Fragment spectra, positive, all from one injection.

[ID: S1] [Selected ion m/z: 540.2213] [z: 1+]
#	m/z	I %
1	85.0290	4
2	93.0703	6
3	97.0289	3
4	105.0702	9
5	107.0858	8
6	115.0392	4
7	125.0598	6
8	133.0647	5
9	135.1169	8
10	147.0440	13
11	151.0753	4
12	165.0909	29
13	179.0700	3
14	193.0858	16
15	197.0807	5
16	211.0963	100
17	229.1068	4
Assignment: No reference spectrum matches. Candidate ion formulas, none certain: C29H34NO9+, score 0.28. By mass alone: 135.1169 C10H15+, 125.0598 C7H9O2+, 107.0858 C8H11+, 105.0702 C8H9+, 93.0703 C7H9+. RT 192 s.

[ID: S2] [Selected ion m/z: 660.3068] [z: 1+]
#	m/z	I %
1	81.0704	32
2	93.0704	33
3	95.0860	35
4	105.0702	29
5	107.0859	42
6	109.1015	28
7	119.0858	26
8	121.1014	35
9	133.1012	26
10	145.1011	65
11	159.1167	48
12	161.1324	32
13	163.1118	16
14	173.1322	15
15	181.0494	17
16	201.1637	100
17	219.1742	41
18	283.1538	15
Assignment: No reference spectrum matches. Candidate ion formulas, none certain: C27H50NO17+, score 0.79. If right, neutral C27H46O17, [M+NH4]+. Assuming C27H50NO17+: assigned ions: 283.1538 C15H23O5+, 219.1742 C15H23O+, 201.1637 C15H21+, 181.0494 C9H9O4+, 173.1322 C13H17+, 163.1118 C11H15O+, 161.1324 C12H17+, 159.1167 C12H15+, 145.1011 C11H13+, 133.1012 C10H13+, 121.1014 C9H13+, 119.0858 C9H11+, 109.1015 C8H13+, 107.0859 C8H11+, 105.0702 C8H9+, 95.0860 C7H11+, 93.0704 C7H9+, 81.0704 C6H9+. RT 192 s.

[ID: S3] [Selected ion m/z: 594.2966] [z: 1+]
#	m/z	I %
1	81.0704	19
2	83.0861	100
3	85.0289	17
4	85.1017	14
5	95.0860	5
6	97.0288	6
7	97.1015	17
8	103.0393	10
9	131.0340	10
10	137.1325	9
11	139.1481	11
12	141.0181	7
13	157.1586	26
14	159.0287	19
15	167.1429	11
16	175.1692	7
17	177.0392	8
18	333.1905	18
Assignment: Tentative composition C23H48NO16+. Another ion of the same compound would help confirm this. (p = 0.73). RT 193 s.
Peaks: m/z 81.0704 C6H9+; m/z 83.0861 C6H11+; m/z 85.0289 C4H5O2+; m/z 85.1017 C6H13+; m/z 95.0860 C7H11+; m/z 97.0288 C5H5O2+; m/z 97.1015 C7H13+; m/z 103.0393 C4H7O3+; m/z 131.0340 C5H7O4+; m/z 137.1325 C10H17+; m/z 139.1481 C10H19+; m/z 141.0181 C6H5O4+; m/z 157.1586 C10H21O+; m/z 159.0287 C6H7O5+; m/z 167.1429 C11H19O+; m/z 175.1692 C10H23O2+; m/z 177.0392 C6H9O6+

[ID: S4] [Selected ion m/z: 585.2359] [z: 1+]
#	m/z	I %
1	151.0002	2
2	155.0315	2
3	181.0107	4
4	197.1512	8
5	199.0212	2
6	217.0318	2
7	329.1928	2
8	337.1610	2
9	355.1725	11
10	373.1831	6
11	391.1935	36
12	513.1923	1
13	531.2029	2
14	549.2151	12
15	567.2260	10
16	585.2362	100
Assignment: Tentative composition C22H42NaO16+. Another ion of the same compound would help confirm this. (p = 0.80). RT 194 s.
Peaks: m/z 155.0315 C5H8NaO4+; m/z 197.1512 C10H22NaO2+; m/z 199.0212 C6H8NaO6+; m/z 217.0318 C6H10NaO7+; m/z 329.1928 C15H30NaO6+; m/z 355.1725 C16H28NaO7+; m/z 373.1831 C16H30NaO8+; m/z 391.1935 C16H32NaO9+; m/z 567.2260 C22H40NaO15+; m/z 585.2362 C22H42NaO16+ (precursor)

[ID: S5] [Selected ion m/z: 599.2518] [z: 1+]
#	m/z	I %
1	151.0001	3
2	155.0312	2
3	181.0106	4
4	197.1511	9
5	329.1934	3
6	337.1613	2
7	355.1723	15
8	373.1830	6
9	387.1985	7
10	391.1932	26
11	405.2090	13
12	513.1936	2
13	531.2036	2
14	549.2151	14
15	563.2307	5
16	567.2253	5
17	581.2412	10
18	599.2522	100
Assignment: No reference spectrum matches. Candidate ion formulas, none certain: C23H44NaO16+, score 0.63. If right, neutral C23H44O16, [M+Na]+. Assuming C23H44NaO16+: main product ions: 581.2412 C23H42NaO15+, 567.2253 C22H40NaO15+, 405.2090 C17H34NaO9+, 391.1932 C16H32NaO9+, 387.1985 C17H32NaO8+, 373.1830 C16H30NaO8+, 355.1723 C16H28NaO7+, 329.1934 C15H30NaO6+, 197.1511 C10H22NaO2+, 155.0312 C5H8NaO4+. RT 195 s.

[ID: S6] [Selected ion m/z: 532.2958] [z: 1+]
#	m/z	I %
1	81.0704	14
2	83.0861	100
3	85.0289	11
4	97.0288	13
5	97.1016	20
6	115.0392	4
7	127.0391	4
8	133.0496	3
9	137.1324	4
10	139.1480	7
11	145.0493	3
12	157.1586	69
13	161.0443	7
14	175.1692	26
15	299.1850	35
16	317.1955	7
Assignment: Ion C22H46NO13+, likely [M+NH4]+ of C22H42O13; structure open. A better scan would help confirm this. (p = 0.73). RT 196 s.
Peaks: m/z 81.0704 C6H9+; m/z 83.0861 C6H11+; m/z 85.0289 C4H5O2+; m/z 97.0288 C5H5O2+; m/z 97.1016 C7H13+; m/z 139.1480 C10H19+; m/z 157.1586 C10H21O+; m/z 161.0443 C6H9O5+; m/z 175.1692 C10H23O2+
Candidates for C22H42O13 [M+NH4]+, with the chance of each: COC(=O)CCOCCOCCOCCOCCOCCOCCOCCOCCOCC(=O)O 0.19; O=CCOCCOCCOCCOCCOCCOCCOCCOCCOCCOCC(=O)O 0.10; CC(=O)OCCOCCOCCOCCOCCOCCOCCOCCOCCOCC(=O)O 0.06; not listed 0.65

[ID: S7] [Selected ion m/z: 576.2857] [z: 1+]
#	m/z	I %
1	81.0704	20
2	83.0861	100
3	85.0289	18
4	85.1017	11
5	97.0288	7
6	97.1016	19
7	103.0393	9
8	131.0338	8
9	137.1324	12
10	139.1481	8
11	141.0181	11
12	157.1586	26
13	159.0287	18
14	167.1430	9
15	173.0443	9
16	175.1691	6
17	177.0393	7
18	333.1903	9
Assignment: Ion C23H46NO15+, likely [M+NH4]+ of C23H42O15; structure open. (p = 0.77). RT 196 s.
Peaks: m/z 81.0704 C6H9+; m/z 83.0861 C6H11+; m/z 85.0289 C4H5O2+; m/z 85.1017 C6H13+; m/z 97.0288 C5H5O2+; m/z 97.1016 C7H13+; m/z 103.0393 C4H7O3+; m/z 131.0338 C5H7O4+; m/z 137.1324 C10H17+; m/z 139.1481 C10H19+; m/z 141.0181 C6H5O4+; m/z 157.1586 C10H21O+; m/z 159.0287 C6H7O5+; m/z 167.1430 C11H19O+; m/z 173.0443 C7H9O5+; m/z 175.1691 C10H23O2+; m/z 177.0393 C6H9O6+; m/z 333.1903 C16H29O7+

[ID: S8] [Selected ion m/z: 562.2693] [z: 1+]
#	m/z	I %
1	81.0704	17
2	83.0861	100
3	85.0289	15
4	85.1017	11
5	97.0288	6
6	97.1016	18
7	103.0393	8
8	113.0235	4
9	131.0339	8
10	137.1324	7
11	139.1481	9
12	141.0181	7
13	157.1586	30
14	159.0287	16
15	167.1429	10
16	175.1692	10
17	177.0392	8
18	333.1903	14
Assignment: Ion C22H44NO15+, likely [M+NH4]+ of C22H40O15; structure open. (p = 0.82). RT 199 s.
Peaks: m/z 81.0704 C6H9+; m/z 83.0861 C6H11+; m/z 85.0289 C4H5O2+; m/z 85.1017 C6H13+; m/z 97.0288 C5H5O2+; m/z 97.1016 C7H13+; m/z 103.0393 C4H7O3+; m/z 113.0235 C5H5O3+; m/z 131.0339 C5H7O4+; m/z 137.1324 C10H17+; m/z 139.1481 C10H19+; m/z 141.0181 C6H5O4+; m/z 157.1586 C10H21O+; m/z 159.0287 C6H7O5+; m/z 167.1429 C11H19O+; m/z 175.1692 C10H23O2+; m/z 177.0392 C6H9O6+; m/z 333.1903 C16H29O7+

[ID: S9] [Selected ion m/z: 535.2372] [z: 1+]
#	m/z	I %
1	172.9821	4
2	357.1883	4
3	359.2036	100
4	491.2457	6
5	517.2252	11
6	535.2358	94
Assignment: Ion C22H40NaO13+, likely [M+Na]+ of C22H40O13; structure open. Another ion of the same compound would help confirm this. (p = 0.76). RT 200 s.
Peaks: m/z 357.1883 C16H30NaO7+; m/z 359.2036 C16H32NaO7+; m/z 491.2457 C21H40NaO11+; m/z 517.2252 C22H38NaO12+; m/z 535.2358 C22H40NaO13+ (precursor)

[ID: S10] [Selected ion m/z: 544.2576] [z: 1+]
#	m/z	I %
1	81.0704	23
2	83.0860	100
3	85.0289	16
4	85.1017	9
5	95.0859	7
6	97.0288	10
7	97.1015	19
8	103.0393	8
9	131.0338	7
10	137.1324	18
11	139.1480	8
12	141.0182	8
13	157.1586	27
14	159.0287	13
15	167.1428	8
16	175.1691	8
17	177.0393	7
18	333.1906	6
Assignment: Tentative composition C22H42NO14+. Another ion of the same compound would help confirm this. (p = 0.72). RT 200 s.
Peaks: m/z 81.0704 C6H9+; m/z 83.0860 C6H11+; m/z 85.0289 C4H5O2+; m/z 85.1017 C6H13+; m/z 95.0859 C7H11+; m/z 97.0288 C5H5O2+; m/z 97.1015 C7H13+; m/z 103.0393 C4H7O3+; m/z 131.0338 C5H7O4+; m/z 137.1324 C10H17+; m/z 139.1480 C10H19+; m/z 141.0182 C6H5O4+; m/z 157.1586 C10H21O+; m/z 159.0287 C6H7O5+; m/z 167.1428 C11H19O+; m/z 175.1691 C10H23O2+; m/z 177.0393 C6H9O6+; m/z 333.1906 C16H29O7+

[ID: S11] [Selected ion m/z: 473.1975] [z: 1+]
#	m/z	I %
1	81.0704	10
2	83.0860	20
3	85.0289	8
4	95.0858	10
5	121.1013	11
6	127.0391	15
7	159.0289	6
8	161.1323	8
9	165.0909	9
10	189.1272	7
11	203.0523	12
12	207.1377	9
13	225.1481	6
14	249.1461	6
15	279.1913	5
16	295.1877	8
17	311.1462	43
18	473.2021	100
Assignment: Ion C20H34NaO11+, likely [M+Na]+ of C20H34O11; structure open. A better scan would help confirm this. (p = 0.84). RT 200 s.
Peaks: m/z 81.0704 C6H9+; m/z 83.0860 C6H11+; m/z 85.0289 C4H5O2+; m/z 95.0858 C7H11+; m/z 121.1013 C9H13+; m/z 127.0391 C6H7O3+; m/z 159.0289 C6H7O5+; m/z 161.1323 C12H17+; m/z 165.0909 C10H13O2+; m/z 189.1272 C13H17O+; m/z 203.0523 C6H12NaO6+; m/z 207.1377 C13H19O2+; m/z 225.1481 C13H21O3+; m/z 249.1461 C13H22NaO3+; m/z 295.1877 C15H28NaO4+; m/z 311.1462 C14H24NaO6+; m/z 473.2021 C20H34NaO11+ (precursor)

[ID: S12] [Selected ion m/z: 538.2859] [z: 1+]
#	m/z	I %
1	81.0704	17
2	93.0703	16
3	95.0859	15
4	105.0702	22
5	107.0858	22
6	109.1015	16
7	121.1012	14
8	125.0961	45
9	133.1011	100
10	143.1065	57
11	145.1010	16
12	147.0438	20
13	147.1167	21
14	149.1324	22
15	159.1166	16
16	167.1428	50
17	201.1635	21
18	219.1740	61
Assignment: Ion C24H44NO12+, likely [M+NH4]+ of C24H40O12; structure open. (p = 0.83). RT 204 s.
Peaks: m/z 81.0704 C6H9+; m/z 93.0703 C7H9+; m/z 95.0859 C7H11+; m/z 105.0702 C8H9+; m/z 107.0858 C8H11+; m/z 109.1015 C8H13+; m/z 121.1012 C9H13+; m/z 125.0961 C8H13O+; m/z 133.1011 C10H13+; m/z 143.1065 C8H15O2+; m/z 145.1010 C11H13+; m/z 147.0438 C9H7O2+; m/z 147.1167 C11H15+; m/z 149.1324 C11H17+; m/z 159.1166 C12H15+; m/z 167.1428 C11H19O+; m/z 201.1635 C15H21+; m/z 219.1740 C15H23O+

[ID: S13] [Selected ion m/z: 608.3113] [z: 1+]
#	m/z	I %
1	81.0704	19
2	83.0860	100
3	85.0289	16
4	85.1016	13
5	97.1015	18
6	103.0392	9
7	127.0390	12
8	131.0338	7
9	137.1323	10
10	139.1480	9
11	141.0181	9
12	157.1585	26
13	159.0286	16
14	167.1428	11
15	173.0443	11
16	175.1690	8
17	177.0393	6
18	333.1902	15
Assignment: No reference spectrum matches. Candidate ion formulas, none certain: C24H50NO16+, score 0.37. By mass alone: 157.1585 C10H21O+, 139.1480 C10H19+, 137.1323 C10H17+, 127.0390 C6H7O3+, 103.0392 C4H7O3+, 97.1015 C7H13+, 85.1016 C6H13+, 85.0289 C4H5O2+, 83.0860 C6H11+, 81.0704 C6H9+. RT 204 s.

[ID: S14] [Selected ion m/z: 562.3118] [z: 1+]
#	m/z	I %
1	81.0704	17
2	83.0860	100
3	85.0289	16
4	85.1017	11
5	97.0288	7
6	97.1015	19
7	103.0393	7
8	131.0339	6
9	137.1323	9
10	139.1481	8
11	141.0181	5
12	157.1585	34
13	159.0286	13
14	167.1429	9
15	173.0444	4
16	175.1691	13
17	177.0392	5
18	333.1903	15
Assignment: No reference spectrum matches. Candidate ion formulas, none certain: C29H44N3O8+, score 0.51. If right, neutral C29H43N3O8, [M+H]+. Assuming C29H44N3O8+: main product ions: 177.0392 C6H9O6+, 175.1691 C10H23O2+, 173.0444 C7H9O5+, 167.1429 C11H19O+, 159.0286 C6H7O5+, 157.1585 C10H21O+, 141.0181 C6H5O4+, 139.1481 C10H19+, 137.1323 C10H17+, 131.0339 C5H7O4+, 103.0393 C4H7O3+, 97.1015 C7H13+, 97.0288 C5H5O2+, 85.1017 C6H13+, 85.0289 C4H5O2+, 83.0860 C6H11+, 81.0704 C6H9+. RT 204 s.

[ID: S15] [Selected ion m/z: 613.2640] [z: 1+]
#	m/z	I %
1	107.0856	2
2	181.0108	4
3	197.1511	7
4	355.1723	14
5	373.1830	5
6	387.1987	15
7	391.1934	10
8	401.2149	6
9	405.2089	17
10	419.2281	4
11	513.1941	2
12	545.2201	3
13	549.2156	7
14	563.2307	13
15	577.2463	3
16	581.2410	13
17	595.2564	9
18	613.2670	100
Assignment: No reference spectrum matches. Candidate ion formulas, none certain: C28H46NaO11S+, score 0.71. If right, neutral C28H46O11S, [M+Na]+. Assuming C28H46NaO11S+: fragments: 595.2564 C28H44NaO10S+, 581.2410 C27H42NaO10S+, 419.2281 C20H35O9+, 401.2149 C18H34NaO8+, 387.1987 C17H32NaO8+, 373.1830 C16H30NaO8+, 355.1723 C16H28NaO7+, 197.1511 C10H22NaO2+, 107.0856 C8H11+. Mass differences fit H2O to 595.2564, CH4O to 581.2410. RT 206 s.

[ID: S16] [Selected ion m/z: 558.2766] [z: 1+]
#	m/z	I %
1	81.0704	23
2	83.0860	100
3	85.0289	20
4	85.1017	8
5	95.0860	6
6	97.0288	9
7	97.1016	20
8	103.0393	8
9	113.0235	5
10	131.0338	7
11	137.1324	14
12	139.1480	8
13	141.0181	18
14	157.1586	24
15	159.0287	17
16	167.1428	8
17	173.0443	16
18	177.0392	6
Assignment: Tentative composition C23H44NO14+. Another ion of the same compound would help confirm this. (p = 0.63). RT 206 s.
Peaks: m/z 81.0704 C6H9+; m/z 83.0860 C6H11+; m/z 85.0289 C4H5O2+; m/z 85.1017 C6H13+; m/z 95.0860 C7H11+; m/z 97.0288 C5H5O2+; m/z 97.1016 C7H13+; m/z 103.0393 C4H7O3+; m/z 113.0235 C5H5O3+; m/z 131.0338 C5H7O4+; m/z 137.1324 C10H17+; m/z 139.1480 C10H19+; m/z 141.0181 C6H5O4+; m/z 157.1586 C10H21O+; m/z 159.0287 C6H7O5+; m/z 167.1428 C11H19O+; m/z 173.0443 C7H9O5+; m/z 177.0392 C6H9O6+

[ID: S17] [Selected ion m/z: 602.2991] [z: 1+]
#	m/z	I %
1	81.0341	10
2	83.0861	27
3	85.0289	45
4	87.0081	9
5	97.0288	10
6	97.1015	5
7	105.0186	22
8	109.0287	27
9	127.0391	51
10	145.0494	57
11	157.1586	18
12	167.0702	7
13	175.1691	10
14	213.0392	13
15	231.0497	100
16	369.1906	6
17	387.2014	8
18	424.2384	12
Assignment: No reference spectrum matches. Candidate ion formulas, none certain: C29H48NO10S+, score 0.44. By mass alone: 157.1586 C10H21O+, 127.0391 C6H7O3+, 109.0287 C6H5O2+, 105.0186 C3H5O4+, 97.1015 C7H13+, 97.0288 C5H5O2+, 87.0081 C3H3O3+, 85.0289 C4H5O2+, 83.0861 C6H11+, 81.0341 C5H5O+. RT 207 s.

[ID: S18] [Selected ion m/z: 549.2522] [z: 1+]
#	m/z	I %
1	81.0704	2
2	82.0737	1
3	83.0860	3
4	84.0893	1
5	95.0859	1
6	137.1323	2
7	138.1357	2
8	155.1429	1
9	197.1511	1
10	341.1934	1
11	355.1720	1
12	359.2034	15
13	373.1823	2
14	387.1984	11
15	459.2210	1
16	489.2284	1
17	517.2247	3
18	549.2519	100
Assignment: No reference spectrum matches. Formula: undetermined. By mass alone: 155.1429 C10H19O+, 137.1323 C10H17+, 95.0859 C7H11+, 83.0860 C6H11+, 81.0704 C6H9+. RT 207 s.

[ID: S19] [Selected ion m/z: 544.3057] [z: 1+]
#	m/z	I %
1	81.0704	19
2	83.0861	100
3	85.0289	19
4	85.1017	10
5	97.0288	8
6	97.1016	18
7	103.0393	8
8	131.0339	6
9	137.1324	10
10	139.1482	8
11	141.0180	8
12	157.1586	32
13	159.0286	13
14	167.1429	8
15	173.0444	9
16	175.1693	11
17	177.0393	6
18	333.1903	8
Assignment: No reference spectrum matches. Candidate ion formulas, none certain: C34H42NO5+, score 0.70. Assuming C34H42NO5+: main product ions: 175.1693 C10H23O2+, 173.0444 C7H9O5+, 167.1429 C11H19O+, 159.0286 C6H7O5+, 157.1586 C10H21O+, 141.0180 C6H5O4+, 139.1482 C10H19+, 137.1324 C10H17+, 131.0339 C5H7O4+, 103.0393 C4H7O3+, 97.1016 C7H13+, 97.0288 C5H5O2+, 85.1017 C6H13+, 85.0289 C4H5O2+, 83.0861 C6H11+, 81.0704 C6H9+. RT 208 s.

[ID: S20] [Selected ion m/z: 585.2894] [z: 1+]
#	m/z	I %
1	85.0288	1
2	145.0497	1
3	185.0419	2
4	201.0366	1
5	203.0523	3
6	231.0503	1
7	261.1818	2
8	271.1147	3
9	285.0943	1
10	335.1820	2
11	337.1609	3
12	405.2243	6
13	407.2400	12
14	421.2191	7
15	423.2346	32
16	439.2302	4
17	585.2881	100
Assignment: Tentative composition C27H46NaO12+. A better scan would help confirm this. (p = 0.56). RT 209 s.
Peaks: m/z 185.0419 C6H10NaO5+; m/z 203.0523 C6H12NaO6+; m/z 405.2243 C21H34NaO6+; m/z 407.2400 C21H36NaO6+; m/z 421.2191 C21H34NaO7+; m/z 423.2346 C21H36NaO7+; m/z 439.2302 C21H36NaO8+; m/z 585.2881 C27H46NaO12+ (precursor)

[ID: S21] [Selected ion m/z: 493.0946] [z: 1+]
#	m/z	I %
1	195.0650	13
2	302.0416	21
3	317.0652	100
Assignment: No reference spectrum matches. Candidate ion formulas, none certain: C20H22NaO13+, score 0.71; C26H21O8S+, score 0.19. If right, neutral C20H22O13, [M+Na]+. Assuming C20H22NaO13+: peaks explained: 317.0652 C16H13O7+, 195.0650 C10H11O4+. RT 210 s.

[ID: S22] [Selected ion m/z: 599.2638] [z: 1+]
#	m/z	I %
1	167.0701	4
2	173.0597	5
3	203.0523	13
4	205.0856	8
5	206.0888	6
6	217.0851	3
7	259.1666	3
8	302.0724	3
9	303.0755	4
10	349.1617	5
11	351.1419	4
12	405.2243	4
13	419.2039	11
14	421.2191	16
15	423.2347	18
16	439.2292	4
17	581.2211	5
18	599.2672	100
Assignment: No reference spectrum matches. Formula: undetermined. RT 210 s.

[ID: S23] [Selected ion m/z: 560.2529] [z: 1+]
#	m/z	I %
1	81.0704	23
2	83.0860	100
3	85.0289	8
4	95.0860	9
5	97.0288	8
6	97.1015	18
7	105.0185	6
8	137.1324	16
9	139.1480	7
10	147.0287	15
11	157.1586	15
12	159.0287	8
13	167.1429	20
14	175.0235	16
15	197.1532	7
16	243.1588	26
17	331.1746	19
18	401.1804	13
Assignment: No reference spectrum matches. Candidate ion formulas, none certain: C22H42NO15+, score 0.16; C26H42NO10S+, score 0.11. By mass alone: 157.1586 C10H21O+, 139.1480 C10H19+, 137.1324 C10H17+, 105.0185 C3H5O4+, 97.1015 C7H13+, 97.0288 C5H5O2+, 95.0860 C7H11+, 85.0289 C4H5O2+, 83.0860 C6H11+, 81.0704 C6H9+. RT 210 s.

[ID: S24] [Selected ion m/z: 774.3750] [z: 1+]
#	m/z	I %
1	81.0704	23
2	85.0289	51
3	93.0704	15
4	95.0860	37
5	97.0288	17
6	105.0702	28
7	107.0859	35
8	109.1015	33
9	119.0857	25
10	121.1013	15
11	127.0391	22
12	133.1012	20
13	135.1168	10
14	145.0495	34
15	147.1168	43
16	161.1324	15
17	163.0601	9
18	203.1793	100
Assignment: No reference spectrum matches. Formula: undetermined. By mass alone: 161.1324 C12H17+, 147.1168 C11H15+, 135.1168 C10H15+, 133.1012 C10H13+, 127.0391 C6H7O3+, 121.1013 C9H13+, 119.0857 C9H11+, 109.1015 C8H13+, 107.0859 C8H11+, 105.0702 C8H9+, 97.0288 C5H5O2+, 95.0860 C7H11+, 93.0704 C7H9+, 85.0289 C4H5O2+, 81.0704 C6H9+. RT 211 s.

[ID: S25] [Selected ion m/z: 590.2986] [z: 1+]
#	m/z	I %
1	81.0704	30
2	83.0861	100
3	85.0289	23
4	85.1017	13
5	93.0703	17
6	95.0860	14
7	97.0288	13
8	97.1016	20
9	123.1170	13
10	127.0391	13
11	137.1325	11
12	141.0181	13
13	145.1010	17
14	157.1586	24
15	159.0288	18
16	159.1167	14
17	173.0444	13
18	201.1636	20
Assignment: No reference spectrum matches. Candidate ion formulas, none certain: C28H48NO10S+, score 0.72. Assuming C28H48NO10S+: peaks explained: 201.1636 C15H21+, 173.0444 C7H9O5+, 159.1167 C12H15+, 159.0288 C6H7O5+, 157.1586 C10H21O+, 145.1010 C11H13+, 141.0181 C6H5O4+, 137.1325 C10H17+, 127.0391 C6H7O3+, 123.1170 C9H15+, 97.1016 C7H13+, 97.0288 C5H5O2+, 95.0860 C7H11+, 93.0703 C7H9+, 85.1017 C6H13+, 85.0289 C4H5O2+, 83.0861 C6H11+, 81.0704 C6H9+. RT 212 s.

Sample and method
Source: Stachytarpheta cayennensis
Mass spectrometer: Q Exactive
Latitude and longitude as deposited: 21.63 N, 158.04 W
Extract: methanol-water (4:1)
Material: plant
Method: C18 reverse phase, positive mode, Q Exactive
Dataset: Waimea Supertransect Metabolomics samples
